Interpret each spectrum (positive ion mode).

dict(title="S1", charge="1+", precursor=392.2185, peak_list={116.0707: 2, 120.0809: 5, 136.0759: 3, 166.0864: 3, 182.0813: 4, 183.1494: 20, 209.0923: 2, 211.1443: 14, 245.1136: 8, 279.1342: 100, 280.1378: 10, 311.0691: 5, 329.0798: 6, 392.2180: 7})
[M+H]+ of C20H29N3O5; a weak lead is Ile-Pro-Tyr, CCC(C)C(N)C(=O)N1CCCC1C(=O)NC(Cc1ccc(O)cc1)C(=O)O or something close to it. Class: Carboxylic acids and derivatives. (p = 0.52). tR 2.2 min.
Possible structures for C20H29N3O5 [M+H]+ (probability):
Ile-Pro-Tyr, CCC(C)C(N)C(=O)N1CCCC1C(=O)NC(Cc1ccc(O)cc1)C(=O)O, p=0.16
Leu-Pro-Tyr, CC(C)CC(N)C(=O)N1CCCC1C(=O)NC(Cc1ccc(O)cc1)C(=O)O, p=0.11
not listed, p=0.73

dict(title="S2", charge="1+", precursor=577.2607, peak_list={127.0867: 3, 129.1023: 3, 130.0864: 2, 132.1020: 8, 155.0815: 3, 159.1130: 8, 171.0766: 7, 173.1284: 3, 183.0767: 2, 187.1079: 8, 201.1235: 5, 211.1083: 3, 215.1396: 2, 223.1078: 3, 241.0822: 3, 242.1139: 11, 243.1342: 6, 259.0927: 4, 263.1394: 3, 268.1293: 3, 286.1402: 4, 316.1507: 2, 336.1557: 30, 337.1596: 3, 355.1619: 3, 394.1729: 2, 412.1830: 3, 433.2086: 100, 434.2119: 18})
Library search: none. No confident formula. Low-mass fragments fit 171.0766 C7H11N2O3+, 159.1130 C7H15N2O2+, 132.1020 C6H14NO2+. tR 2.2 min.

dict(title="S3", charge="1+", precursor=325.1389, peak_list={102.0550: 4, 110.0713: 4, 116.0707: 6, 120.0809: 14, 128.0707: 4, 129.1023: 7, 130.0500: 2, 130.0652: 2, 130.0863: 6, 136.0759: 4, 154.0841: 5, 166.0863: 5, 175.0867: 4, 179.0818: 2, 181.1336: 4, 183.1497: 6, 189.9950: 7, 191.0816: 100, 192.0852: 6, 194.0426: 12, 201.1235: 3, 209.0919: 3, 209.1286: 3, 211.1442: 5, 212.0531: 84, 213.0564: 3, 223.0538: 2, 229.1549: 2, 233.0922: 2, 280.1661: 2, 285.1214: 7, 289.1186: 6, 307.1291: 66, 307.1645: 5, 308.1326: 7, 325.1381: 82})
[M+H]+ of C15H20N2O6; probably Quinoxalinedione + 2Methyl +, Cc1cc2[nH]c(=O)c(=O)n(CC(O)C(O)C(O)CO)c2cc1C or a near isomer. This scan alone may not settle the call. (p = 0.77). tR 2.2 min.
Possible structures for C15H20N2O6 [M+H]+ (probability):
Quinoxalinedione + 2Methyl +, Cc1cc2[nH]c(=O)c(=O)n(CC(O)C(O)C(O)CO)c2cc1C, p=0.46
CC1NC(=O)c2ccccc2N(CC(O)C(O)C(O)CO)C1=O, p=0.03
Cc1cc2[nH]c(=O)c(=O)[nH]c2c(CC(O)C(O)C(O)CO)c1C, p=0.03
not listed, p=0.48

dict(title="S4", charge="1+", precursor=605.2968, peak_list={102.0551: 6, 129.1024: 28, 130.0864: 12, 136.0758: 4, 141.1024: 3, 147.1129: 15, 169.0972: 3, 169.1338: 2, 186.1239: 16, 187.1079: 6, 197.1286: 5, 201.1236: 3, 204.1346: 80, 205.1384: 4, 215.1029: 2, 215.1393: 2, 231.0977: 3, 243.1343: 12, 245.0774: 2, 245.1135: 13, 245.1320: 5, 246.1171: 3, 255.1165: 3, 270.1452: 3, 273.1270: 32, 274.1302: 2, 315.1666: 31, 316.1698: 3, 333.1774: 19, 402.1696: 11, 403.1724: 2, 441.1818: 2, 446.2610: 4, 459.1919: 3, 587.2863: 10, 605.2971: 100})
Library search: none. Candidate ion formulas, none certain: C33H41N4O7+ (95% of fragment height). Mass differences fit H2O to 587.2863. Low-mass fragments fit 147.1129 C6H15N2O2+, 130.0864 C6H12NO2+, 102.0551 C4H8NO2+. tR 2.2 min.

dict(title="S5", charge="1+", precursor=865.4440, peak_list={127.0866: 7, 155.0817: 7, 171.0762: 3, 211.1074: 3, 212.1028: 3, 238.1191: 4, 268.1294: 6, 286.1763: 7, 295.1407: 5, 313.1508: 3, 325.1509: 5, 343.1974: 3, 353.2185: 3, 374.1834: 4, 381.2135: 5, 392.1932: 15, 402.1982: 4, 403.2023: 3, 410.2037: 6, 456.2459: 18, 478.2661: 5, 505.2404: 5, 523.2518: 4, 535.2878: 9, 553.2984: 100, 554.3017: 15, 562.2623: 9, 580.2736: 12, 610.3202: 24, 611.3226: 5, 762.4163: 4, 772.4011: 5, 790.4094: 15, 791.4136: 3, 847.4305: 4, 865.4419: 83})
Best ion formula, uncertain: C38H61N10O13+. (p = 0.64). tR 2.1 min.

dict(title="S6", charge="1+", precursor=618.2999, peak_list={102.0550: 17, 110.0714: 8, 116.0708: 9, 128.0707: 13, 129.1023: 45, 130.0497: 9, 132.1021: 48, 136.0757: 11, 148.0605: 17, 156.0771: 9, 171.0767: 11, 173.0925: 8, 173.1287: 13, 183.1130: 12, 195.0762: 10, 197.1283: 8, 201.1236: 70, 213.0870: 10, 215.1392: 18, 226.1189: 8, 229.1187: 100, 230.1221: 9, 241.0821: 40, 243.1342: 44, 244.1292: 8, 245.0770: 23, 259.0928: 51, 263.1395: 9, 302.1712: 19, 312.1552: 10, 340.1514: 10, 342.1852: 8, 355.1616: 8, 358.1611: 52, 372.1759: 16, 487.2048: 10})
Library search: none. No confident formula. Low-mass fragments fit 148.0605 C5H10NO4+, 132.1021 C6H14NO2+, 102.0550 C4H8NO2+. tR 2.1 min.

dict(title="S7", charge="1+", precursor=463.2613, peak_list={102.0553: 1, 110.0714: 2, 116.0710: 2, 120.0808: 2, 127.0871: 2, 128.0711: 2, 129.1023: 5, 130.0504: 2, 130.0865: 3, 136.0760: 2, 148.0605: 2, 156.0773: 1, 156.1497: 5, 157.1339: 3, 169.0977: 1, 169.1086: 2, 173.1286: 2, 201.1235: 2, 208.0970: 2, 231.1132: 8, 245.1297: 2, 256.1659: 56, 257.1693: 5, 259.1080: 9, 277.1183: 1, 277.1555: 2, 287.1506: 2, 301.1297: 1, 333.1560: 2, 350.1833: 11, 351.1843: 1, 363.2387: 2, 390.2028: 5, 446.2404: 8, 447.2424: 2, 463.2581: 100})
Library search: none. No confident formula. Low-mass fragments fit 156.1497 C8H18N3+. tR 2.2 min.

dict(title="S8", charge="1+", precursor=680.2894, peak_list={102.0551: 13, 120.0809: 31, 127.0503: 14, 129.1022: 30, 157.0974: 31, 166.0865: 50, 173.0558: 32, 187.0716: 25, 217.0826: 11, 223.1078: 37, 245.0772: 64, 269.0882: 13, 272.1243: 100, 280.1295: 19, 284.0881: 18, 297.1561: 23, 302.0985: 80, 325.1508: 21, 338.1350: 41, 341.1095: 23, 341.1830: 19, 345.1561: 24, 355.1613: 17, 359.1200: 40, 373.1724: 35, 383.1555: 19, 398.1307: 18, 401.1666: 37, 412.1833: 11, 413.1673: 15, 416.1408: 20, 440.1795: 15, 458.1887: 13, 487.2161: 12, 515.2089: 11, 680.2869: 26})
Best ion formula, uncertain: C32H43N5NaO10+. This ion alone may not settle the call. (p = 0.81). tR 2.2 min.

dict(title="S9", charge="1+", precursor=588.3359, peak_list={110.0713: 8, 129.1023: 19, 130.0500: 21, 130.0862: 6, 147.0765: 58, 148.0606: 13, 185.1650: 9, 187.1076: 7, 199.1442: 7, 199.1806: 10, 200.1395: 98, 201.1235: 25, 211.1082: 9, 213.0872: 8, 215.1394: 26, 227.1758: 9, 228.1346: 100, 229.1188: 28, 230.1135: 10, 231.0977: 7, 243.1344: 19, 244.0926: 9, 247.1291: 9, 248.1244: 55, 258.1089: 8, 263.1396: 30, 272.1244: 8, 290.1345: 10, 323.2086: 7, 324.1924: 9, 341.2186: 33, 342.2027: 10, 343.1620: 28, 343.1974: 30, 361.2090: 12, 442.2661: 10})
Best ion formula, uncertain: C25H46N7O9+. (p = 0.63). tR 2.2 min.

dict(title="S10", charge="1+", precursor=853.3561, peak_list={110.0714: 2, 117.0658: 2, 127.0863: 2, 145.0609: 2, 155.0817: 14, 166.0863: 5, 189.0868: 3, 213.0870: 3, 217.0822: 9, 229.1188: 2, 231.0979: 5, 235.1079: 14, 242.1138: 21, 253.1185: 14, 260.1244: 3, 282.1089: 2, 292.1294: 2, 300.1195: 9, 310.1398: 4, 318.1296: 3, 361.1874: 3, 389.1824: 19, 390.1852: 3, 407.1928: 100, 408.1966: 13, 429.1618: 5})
Best ion formula, uncertain: C36H53N8O16+. (p = 0.53). tR 2.2 min.

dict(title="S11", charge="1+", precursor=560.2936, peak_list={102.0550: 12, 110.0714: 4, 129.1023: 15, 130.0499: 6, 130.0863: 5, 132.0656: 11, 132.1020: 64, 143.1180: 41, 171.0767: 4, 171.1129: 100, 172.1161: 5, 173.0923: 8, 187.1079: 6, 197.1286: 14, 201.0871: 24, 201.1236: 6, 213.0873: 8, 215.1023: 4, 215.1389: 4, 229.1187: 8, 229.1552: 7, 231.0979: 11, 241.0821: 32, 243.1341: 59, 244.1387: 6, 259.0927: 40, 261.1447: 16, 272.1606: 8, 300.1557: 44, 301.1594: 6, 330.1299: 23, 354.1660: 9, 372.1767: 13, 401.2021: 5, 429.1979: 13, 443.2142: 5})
Best ion formula, uncertain: C24H42N5O10+. This scan alone may not settle the call. (p = 0.71). tR 2.1 min.

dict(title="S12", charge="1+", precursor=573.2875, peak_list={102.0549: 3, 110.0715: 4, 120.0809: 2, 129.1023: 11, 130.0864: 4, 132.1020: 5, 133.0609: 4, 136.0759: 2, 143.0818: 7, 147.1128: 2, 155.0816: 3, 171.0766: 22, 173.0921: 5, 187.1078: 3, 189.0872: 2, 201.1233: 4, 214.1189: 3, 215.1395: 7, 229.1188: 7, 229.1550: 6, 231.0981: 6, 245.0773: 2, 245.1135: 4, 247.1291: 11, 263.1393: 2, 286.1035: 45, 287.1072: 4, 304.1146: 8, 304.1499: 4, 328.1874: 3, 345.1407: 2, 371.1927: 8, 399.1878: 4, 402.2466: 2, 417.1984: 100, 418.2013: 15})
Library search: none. No confident formula. Low-mass fragments fit 171.0766 C7H11N2O3+, 143.0818 C6H11N2O2+, 132.1020 C6H14NO2+. tR 2.1 min.

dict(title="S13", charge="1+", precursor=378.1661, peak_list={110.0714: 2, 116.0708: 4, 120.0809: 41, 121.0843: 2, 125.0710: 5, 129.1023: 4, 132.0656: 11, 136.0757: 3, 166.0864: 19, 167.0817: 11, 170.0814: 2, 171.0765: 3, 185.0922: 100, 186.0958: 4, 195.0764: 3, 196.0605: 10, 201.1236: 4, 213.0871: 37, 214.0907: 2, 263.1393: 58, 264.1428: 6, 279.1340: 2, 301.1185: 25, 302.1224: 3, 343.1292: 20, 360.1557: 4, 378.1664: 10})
Peaks explained: 343.1292 C18H19N2O5+, 301.1185 C16H17N2O4+, 263.1393 C14H19N2O3+, 213.0871 C9H13N2O4+, 185.0922 C8H13N2O3+, 166.0864 C9H12NO2+. [M+H]+ of C18H23N3O6; a weak lead is Asp-Pro-Phe, NC(CC(=O)O)C(=O)N1CCCC1C(=O)NC(Cc1ccccc1)C(=O)O or something close to it. Class: Polypeptides. (p = 0.53). tR 2.1 min.
Possible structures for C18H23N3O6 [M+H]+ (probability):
Asp-Pro-Phe, NC(CC(=O)O)C(=O)N1CCCC1C(=O)NC(Cc1ccccc1)C(=O)O, p=0.53
not listed, p=0.47

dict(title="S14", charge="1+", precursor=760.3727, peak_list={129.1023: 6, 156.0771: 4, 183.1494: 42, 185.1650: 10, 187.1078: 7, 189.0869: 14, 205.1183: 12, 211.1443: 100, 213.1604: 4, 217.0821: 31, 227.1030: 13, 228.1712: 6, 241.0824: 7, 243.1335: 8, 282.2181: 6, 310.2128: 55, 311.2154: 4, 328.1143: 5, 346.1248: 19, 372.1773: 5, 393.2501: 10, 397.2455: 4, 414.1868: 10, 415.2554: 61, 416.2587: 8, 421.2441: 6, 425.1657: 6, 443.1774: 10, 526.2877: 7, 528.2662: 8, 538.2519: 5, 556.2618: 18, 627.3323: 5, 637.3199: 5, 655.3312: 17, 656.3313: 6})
Best ion formula, uncertain: C32H54N7O14+. This ion alone may not settle the call. (p = 0.56). tR 2.2 min.

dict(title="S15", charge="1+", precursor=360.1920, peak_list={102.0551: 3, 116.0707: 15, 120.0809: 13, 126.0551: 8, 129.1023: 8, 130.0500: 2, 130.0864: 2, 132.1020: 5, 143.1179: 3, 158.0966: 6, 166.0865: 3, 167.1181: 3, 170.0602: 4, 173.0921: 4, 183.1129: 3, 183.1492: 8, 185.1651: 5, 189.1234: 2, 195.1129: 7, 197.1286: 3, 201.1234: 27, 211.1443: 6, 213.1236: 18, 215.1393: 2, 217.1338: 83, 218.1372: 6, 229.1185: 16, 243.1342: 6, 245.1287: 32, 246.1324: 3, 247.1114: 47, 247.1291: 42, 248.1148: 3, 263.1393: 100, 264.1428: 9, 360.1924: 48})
Assigned ions: 263.1393 C14H19N2O3+, 217.1338 C13H17N2O+. [M+H]+ of C19H25N3O4; a weak lead is Pro-Pro-Phe, O=C(O)C(Cc1ccccc1)NC(=O)C1CCCN1C(=O)C1CCCN1 or something close to it. Class: Polypeptides. (p = 0.52). tR 2.1 min.
Possible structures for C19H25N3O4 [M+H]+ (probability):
Pro-Pro-Phe, O=C(O)C(Cc1ccccc1)NC(=O)C1CCCN1C(=O)C1CCCN1, p=0.52
Pro-Phe-Pro, O=C(NC(Cc1ccccc1)C(=O)N1CCCC1C(=O)O)C1CCCN1, p=0.07
Phe-Pro-Pro, NC(Cc1ccccc1)C(=O)N1CCCC1C(=O)N1CCCC1C(=O)O, p=0.03
not listed, p=0.38

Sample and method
Organism: Roseateles sp. YR242
Mass spectrometer: Q Exactive
This injection: medium: R2A; extract: methanol-water (1:1); strain: Roseateles sp. YR242; material: culture supernatant; method: C18 reverse phase, positive mode, Q Exactive
Title: Populus trees 153 microbial isolates
Repository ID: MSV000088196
